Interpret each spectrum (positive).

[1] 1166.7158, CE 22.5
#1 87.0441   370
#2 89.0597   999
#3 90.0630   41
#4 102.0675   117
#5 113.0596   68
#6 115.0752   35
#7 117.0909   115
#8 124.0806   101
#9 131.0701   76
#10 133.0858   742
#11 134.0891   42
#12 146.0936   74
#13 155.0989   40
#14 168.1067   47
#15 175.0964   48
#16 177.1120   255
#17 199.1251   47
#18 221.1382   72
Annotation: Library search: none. No confident formula. Fragments with one fitting formula: 89.0597 C4H9O2+, 87.0441 C4H7O2+. Possible markers: 89.0597 (polyethylene glycol unit). The spectrum may be mixed. Eluted at 0.6 min.

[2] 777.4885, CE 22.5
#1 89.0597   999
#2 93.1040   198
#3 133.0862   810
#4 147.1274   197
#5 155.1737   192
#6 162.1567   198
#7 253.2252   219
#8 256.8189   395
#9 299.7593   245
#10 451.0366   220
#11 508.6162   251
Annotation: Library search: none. No confident formula. Fragments with one fitting formula: 133.0862 C6H13O3+, 89.0597 C4H9O2+. Possible markers: 133.0862 (polyethylene glycol unit), 89.0597 (polyethylene glycol unit). Eluted at 0.7 min.

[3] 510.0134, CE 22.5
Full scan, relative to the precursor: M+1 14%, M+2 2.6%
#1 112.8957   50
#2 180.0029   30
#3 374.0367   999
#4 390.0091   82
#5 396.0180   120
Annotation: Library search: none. Formula candidates: C17H13NNaO16+ (82% of fragment height). Eluted at 0.7 min.

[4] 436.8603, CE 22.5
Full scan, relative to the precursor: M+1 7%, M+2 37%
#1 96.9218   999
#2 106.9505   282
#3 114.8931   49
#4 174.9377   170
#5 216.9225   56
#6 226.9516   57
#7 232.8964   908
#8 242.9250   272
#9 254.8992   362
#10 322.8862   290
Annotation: Likely inorganic or metal-containing ion. (p = 0.80). Eluted at 0.7 min.

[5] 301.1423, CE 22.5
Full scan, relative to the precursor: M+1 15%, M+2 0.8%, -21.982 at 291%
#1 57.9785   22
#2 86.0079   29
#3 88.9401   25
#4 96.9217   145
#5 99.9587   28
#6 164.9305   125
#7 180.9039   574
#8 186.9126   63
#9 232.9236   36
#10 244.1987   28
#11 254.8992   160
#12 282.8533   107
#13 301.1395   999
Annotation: Composition C16H22NaO4+; not identified further. Another ion of the same compound would help confirm this. Eluted at 0.8 min.

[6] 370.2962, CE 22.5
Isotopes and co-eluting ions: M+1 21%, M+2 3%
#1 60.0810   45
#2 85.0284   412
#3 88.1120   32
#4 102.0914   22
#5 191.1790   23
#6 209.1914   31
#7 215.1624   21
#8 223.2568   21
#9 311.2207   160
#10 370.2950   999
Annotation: Ion C21H40NO4+, likely [M]+ of C21H40NO4; structure open. Likely class: Fatty Acyls. (p = 0.85). Eluted at 1.0 min.

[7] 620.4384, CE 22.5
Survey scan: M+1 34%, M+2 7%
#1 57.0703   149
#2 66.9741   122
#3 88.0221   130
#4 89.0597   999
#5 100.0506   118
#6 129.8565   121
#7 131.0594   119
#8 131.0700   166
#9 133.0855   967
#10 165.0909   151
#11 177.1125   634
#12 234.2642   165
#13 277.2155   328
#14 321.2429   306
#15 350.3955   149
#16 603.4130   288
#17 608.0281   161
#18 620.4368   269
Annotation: [M+NH4]+ of C32H58O10; best candidate, uncertain: Igepal CA, CC(C)(C)CC(C)(C)c1ccc(OCCOCCOCCOCCOCCOCCOCCOCCOCCO)cc1. Likely class: Benzene and substituted derivatives. (p = 0.62). Eluted at 1.4 min.
Ranked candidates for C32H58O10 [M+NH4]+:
  Igepal CA, CC(C)(C)CC(C)(C)c1ccc(OCCOCCOCCOCCOCCOCCOCCOCCOCCO)cc1 (0.62)
  CCCCCCCCc1ccc(OCCOCCOCCOCCOCCOCCOCCOCCOCCO)cc1 (0.06)
  not listed (0.32)

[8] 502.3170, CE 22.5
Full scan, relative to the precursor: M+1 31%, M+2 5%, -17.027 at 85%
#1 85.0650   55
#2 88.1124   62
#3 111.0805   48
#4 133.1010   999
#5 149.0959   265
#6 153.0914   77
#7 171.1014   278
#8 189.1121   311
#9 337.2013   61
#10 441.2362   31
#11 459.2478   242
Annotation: Likely CCCc1ccc(C2OC(C(O)CO)C3OC(c4ccc(CCC)cc4)OC(CCC)C3O2)cc1 (C29H40O6, [M+NH4]+). Likely class: Benzene and substituted derivatives. (p = 0.80). Eluted at 2.2 min.
Ranked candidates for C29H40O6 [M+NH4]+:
  CCCc1ccc(C2OC(C(O)CO)C3OC(c4ccc(CCC)cc4)OC(CCC)C3O2)cc1 (0.80)
  not listed (0.20)

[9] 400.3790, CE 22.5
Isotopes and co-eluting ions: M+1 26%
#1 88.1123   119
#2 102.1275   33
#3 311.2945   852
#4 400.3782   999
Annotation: Tentative composition C24H50NO3+. (p = 0.81). Eluted at 3.0 min.
Ranked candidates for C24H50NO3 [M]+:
  2-hydroxyethyl-dimethyl-(2-octadecanoyloxyethyl)azanium, CCCCCCCCCCCCCCCCCC(=O)OCC[N+](C)(C)CCO (0.16)
  not listed (0.84)

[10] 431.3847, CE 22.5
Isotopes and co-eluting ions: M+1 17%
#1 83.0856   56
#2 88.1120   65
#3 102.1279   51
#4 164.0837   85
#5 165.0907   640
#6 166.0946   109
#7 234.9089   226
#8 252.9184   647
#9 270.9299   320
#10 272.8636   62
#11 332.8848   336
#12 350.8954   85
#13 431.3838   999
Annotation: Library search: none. No confident formula. Fragments with one fitting formula: 102.1279 C6H16N+, 88.1120 C5H14N+, 83.0856 C6H11+. Eluted at 4.8 min.

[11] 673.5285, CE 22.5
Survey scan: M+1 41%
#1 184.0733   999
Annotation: Ion C37H74N2O6P+, likely [M+H]+ of C37H73N2O6P; structure open. Likely class: Sphingolipids. (p = 0.86). Eluted at 5.5 min.

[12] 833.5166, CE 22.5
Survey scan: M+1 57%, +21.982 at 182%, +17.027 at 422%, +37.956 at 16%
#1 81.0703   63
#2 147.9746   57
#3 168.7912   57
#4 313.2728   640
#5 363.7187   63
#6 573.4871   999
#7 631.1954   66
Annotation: Tentative composition C43H78O13P+. (p = 0.58). Eluted at 6.7 min.

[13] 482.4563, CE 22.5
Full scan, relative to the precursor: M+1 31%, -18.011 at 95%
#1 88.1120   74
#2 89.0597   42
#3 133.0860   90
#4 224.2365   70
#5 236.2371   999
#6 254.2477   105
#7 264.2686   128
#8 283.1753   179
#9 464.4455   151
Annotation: Tentatively the lipid Cer 30:1;O2 (C30H59NO3, [M+H]+). (p = 0.63). Eluted at 6.7 min.

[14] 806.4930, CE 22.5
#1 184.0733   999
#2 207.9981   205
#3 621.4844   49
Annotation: Tentative composition C42H74NNaO10P+. Another ion of the same compound would help confirm this. (p = 0.80) The spectrum may be mixed. Eluted at 7.1 min.

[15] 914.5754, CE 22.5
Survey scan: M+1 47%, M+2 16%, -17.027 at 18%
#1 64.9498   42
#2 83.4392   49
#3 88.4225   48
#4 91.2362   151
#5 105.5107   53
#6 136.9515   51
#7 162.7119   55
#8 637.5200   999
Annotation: Probably PI 39:6, C48H81O13P, as [M+NH4]+. (p = 0.82). Eluted at 7.2 min.

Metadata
Organism: Homo sapiens
Mass spectrometer: Thermo Q Exactive Orbitrap
Time: 24 h
Method: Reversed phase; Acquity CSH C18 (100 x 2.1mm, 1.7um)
Material: HepG2 cells
Strain: HepG2
Treatment: untreated control
Dataset: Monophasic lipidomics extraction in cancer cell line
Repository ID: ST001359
